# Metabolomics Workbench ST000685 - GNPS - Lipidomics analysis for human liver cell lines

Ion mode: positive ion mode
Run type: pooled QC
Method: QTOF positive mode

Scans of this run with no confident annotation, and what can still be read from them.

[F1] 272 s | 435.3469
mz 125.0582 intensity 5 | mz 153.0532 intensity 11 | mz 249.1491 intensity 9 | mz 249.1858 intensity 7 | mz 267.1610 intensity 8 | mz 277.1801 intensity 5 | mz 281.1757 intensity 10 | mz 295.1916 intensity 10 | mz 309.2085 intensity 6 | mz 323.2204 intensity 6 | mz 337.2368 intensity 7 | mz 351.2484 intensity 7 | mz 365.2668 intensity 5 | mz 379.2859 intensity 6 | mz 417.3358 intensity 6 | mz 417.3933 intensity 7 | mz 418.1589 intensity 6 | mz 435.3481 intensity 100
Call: Ion C27H47O4+, likely [M+H]+ of C27H46O4; structure open. Estimated probability 0.82.
Fragment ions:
- 153.0532 C8H9O3+
- 249.1491 C15H21O3+
- 249.1858 C16H25O2+
- 277.1801 C17H25O3+
- 281.1757 C16H25O4+
- 295.1916 C17H27O4+
- 323.2204 C19H31O4+
- 337.2368 C20H33O4+ (loss of C7H14)
- 365.2668 C22H37O4+ (loss of C5H10)
- 379.2859 C23H39O4+ (loss of C4H8)
- 417.3358 C27H45O3+ (loss of H2O)
- 435.3481 precursor

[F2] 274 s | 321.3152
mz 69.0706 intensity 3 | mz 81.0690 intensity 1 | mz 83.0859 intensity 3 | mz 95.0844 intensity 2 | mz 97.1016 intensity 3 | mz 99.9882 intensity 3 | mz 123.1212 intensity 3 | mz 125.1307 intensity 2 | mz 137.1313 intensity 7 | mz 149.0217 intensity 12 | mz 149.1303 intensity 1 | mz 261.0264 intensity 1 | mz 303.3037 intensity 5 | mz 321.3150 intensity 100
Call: Composition C22H41O+; not identified further. Estimated probability 0.93.
Fragment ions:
- 69.0706 C5H9+
- 81.0690 C6H9+
- 83.0859 C6H11+
- 95.0844 C7H11+
- 97.1016 C7H13+
- 137.1313 C10H17+
- 303.3037 C22H39+ (loss of H2O)
- 321.3150 precursor

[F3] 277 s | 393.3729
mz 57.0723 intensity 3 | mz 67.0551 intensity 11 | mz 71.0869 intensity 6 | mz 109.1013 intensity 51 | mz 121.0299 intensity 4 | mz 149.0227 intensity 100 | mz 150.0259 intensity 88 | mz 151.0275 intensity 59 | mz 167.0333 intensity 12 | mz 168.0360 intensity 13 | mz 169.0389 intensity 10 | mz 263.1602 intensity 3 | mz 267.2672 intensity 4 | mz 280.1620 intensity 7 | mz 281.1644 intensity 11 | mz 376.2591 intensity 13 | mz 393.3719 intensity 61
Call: Composition C26H49O2+; not identified further. Another ion of the same compound would help confirm this.

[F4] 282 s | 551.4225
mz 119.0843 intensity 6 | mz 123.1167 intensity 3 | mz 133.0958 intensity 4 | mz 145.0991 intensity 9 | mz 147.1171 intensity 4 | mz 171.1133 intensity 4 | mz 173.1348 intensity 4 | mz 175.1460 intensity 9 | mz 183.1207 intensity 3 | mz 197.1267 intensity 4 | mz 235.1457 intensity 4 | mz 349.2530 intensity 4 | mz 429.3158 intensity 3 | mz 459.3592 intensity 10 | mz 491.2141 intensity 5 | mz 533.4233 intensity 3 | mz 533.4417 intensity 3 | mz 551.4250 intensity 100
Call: Tentative composition C40H55O+.

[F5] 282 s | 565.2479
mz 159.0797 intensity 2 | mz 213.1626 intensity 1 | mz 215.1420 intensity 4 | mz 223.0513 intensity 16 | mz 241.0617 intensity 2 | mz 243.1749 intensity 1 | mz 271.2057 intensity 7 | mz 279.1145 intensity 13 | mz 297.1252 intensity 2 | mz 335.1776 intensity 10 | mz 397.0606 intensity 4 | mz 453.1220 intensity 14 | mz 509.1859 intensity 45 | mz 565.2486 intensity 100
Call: Tentative composition C29H43O7P2+. Estimated probability 0.58.
Fragment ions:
- 215.1420 C15H19O+
- 223.0513 C11H12O3P+
- 241.0617 C11H14O4P+
- 271.2057 C19H27O+
- 397.0606 C17H19O7P2+
- 453.1220 C21H27O7P2+
- 509.1859 C25H35O7P2+ (loss of C4H8)
- 565.2486 precursor

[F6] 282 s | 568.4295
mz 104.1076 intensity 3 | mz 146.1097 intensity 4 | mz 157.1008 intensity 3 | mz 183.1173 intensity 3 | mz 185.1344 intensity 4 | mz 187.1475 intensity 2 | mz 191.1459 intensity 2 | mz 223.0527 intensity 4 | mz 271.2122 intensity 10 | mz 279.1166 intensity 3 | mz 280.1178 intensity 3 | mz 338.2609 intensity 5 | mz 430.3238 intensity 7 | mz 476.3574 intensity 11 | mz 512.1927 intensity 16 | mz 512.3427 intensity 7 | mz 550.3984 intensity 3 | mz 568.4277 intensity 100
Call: By mass alone: 157.1008 C12H13+, 104.1076 C5H14NO+. Possible markers: 104.1076 (choline).

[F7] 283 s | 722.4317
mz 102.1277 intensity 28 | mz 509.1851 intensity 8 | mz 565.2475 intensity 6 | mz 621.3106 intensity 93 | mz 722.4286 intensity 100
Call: Ranked ion formulas (unconfirmed): C35H64NO14+ 0.26. By mass alone: 102.1277 C6H16N+.

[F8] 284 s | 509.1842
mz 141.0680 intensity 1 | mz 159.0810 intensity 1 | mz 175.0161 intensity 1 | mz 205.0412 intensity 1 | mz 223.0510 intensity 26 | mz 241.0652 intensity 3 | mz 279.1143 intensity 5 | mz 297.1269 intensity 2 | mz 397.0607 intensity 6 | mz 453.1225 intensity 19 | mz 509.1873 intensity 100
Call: Likely metal adduct ion. Estimated probability 0.66.

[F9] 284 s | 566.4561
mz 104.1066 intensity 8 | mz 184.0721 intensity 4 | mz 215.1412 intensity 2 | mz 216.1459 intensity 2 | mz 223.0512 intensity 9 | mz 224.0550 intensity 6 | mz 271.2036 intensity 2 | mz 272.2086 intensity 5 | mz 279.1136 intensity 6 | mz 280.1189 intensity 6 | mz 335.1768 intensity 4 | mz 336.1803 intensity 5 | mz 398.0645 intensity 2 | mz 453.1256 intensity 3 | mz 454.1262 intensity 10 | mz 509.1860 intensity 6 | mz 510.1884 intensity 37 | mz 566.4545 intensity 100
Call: Tentative composition C30H65NO6P+.

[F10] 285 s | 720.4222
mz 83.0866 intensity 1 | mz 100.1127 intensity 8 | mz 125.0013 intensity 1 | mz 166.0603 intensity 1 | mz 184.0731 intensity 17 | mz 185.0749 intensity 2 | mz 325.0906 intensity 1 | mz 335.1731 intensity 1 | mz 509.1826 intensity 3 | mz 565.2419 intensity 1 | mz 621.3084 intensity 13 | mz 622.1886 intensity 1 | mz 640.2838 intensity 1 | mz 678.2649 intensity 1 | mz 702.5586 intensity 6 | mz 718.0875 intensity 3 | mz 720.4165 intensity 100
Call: By mass alone: 100.1127 C6H14N+, 83.0866 C6H11+.

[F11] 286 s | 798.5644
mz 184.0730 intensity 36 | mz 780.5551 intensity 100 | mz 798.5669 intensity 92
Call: Ion C44H81NO9P+, likely [M+H]+ of C44H80NO9P; structure open. Estimated probability 0.89.
Fragment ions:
- 184.0730 C5H15NO4P+
- 780.5551 C44H79NO8P+ (loss of H2O)
- 798.5669 precursor

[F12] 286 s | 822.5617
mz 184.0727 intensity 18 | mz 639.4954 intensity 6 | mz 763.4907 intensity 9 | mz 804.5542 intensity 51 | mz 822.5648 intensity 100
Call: Likely the lipid PC 38:6;O (C46H80NO9P, [M+H]+). Estimated probability 0.83.
Fragment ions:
- 184.0727 C5H15NO4P+
- 763.4907 C43H72O9P+ (loss of C3H9N)
- 804.5542 C46H79NO8P+ (loss of H2O)
- 822.5648 precursor

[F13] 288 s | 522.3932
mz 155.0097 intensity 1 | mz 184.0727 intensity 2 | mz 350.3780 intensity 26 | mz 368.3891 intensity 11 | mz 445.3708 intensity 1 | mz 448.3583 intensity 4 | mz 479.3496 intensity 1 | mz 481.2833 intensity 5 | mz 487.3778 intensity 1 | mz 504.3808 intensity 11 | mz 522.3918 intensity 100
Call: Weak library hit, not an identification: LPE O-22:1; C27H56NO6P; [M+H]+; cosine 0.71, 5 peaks. Ranked ion formulas (unconfirmed): C32H53NNaO3+ 0.12. Losses from the precursor: H2O to 504.3808.

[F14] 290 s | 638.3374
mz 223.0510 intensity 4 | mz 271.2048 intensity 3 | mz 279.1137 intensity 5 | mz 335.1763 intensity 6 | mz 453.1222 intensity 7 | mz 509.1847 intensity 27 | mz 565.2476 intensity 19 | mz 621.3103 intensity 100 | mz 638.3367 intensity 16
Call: Tentative composition C33H54NO7P2+. Estimated probability 0.59.
Candidates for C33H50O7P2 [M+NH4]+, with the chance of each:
- CC(C)(C)c1ccc(OP2OCC3(CO2)COP(=O)(Oc2ccc(C(C)(C)C)cc2C(C)(C)C)OC3)c(C(C)(C)C)c1 (39%)
- other (61%)
Fragment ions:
- 279.1137 C15H20O3P+
- 453.1222 C21H27O7P2+
- 509.1847 C25H35O7P2+
- 565.2476 C29H43O7P2+ (loss of C4H11N)
- 621.3103 C33H51O7P2+ (loss of NH3)
- 638.3367 precursor

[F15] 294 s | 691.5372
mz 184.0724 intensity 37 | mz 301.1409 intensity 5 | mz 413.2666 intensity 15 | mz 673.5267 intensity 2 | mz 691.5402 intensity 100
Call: Ranked ion formulas (unconfirmed): C37H76N2O7P+ 0.62. If right, neutral C37H75N2O7P, [M+H]+. Under C37H76N2O7P+: assigned ions: 673.5267 C37H74N2O6P+, 413.2666 C19H42O7P+, 184.0724 C5H15NO4P+.
